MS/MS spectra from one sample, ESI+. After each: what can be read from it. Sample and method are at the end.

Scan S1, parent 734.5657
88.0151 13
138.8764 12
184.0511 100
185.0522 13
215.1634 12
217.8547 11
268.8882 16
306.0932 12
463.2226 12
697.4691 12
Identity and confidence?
Best ion formula, uncertain: C40H81NO8P+. RT 267 s.

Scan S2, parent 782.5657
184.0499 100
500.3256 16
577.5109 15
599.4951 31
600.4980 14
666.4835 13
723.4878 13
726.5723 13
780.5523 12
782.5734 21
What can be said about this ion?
A weak lead: PC O-34:2;O, C42H82NO8P, [M+Na]+. RT 295 s.
Peak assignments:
- m/z 666.4835 C36H70NNaO6P+
- m/z 726.5723 C40H82NNaO6P+ (C2O2 lost)
- m/z 782.5734 precursor

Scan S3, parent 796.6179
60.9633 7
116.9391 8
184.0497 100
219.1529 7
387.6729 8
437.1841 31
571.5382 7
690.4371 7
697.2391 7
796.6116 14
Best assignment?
Not annotated. RT 310 s.

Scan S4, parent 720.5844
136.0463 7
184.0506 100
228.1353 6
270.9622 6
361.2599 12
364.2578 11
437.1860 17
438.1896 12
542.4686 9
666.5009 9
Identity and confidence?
Best ion formula, uncertain: C40H83NO7P+. This scan alone may not settle the call. RT 323 s.
Peak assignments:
- m/z 228.1353 C8H23NO4P+
- m/z 542.4686 C32H65NO3P+

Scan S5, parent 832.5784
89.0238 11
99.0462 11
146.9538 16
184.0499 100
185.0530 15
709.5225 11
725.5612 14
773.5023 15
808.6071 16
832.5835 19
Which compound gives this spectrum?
Mass differences fit C3H9N to 773.5023. By mass alone: 89.0238 C3H5O3+. RT 348 s.

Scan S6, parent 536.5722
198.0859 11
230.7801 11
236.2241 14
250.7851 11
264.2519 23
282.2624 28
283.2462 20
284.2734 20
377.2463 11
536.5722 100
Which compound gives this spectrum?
No confident match or formula. RT 413 s.

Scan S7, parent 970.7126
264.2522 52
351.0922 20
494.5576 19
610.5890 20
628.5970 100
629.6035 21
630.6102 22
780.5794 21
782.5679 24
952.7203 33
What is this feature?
A weak lead: Hex2Cer 42:3;O2, C54H99NO13, [M+H]+. RT 418 s.
Peak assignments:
- m/z 351.0922 C13H19O11+
- m/z 629.6035 C39H81O5+
- m/z 780.5794 C41H82NO12+

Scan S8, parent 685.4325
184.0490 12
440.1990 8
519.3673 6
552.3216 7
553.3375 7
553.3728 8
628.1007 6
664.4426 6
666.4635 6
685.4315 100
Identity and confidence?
Best ion formula, uncertain: C42H63NaO4P+. This ion alone may not settle the call. RT 424 s.

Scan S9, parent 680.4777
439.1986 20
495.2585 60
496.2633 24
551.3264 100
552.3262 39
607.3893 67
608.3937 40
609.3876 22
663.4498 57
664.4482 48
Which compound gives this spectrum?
Best ion formula, uncertain: C42H67NO4P+. Class: Organic phosphoric acids and derivatives. RT 426 s.
Peak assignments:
- m/z 551.3264 C34H48O4P+
- m/z 552.3262 C33H47NO4P+
- m/z 607.3893 C38H56O4P+ (C4H11N lost)
- m/z 663.4498 C42H64O4P+ (NH3 lost)
- m/z 664.4482 C41H63NO4P+ (CH4 lost)

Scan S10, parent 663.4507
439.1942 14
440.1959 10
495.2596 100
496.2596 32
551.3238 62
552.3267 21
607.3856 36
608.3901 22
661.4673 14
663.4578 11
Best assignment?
Ion formula C42H64O4P+; adduct and structure open. This scan alone may not settle the call. Some main peaks are unassigned, so the spectrum may be mixed. RT 434 s.

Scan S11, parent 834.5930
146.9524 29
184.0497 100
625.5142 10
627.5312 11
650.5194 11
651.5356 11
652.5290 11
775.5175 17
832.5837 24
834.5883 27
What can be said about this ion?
Best ion formula, uncertain: C44H84NO13+. This scan alone may not settle the call. RT 450 s.

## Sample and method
Source: Homo sapiens
MS platform: maXis
Study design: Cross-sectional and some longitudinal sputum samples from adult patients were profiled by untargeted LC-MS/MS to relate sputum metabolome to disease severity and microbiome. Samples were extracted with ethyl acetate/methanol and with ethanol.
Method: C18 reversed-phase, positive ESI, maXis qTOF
Material: mouth rinse
Data set: Cross Sectional CF Sputum Samples
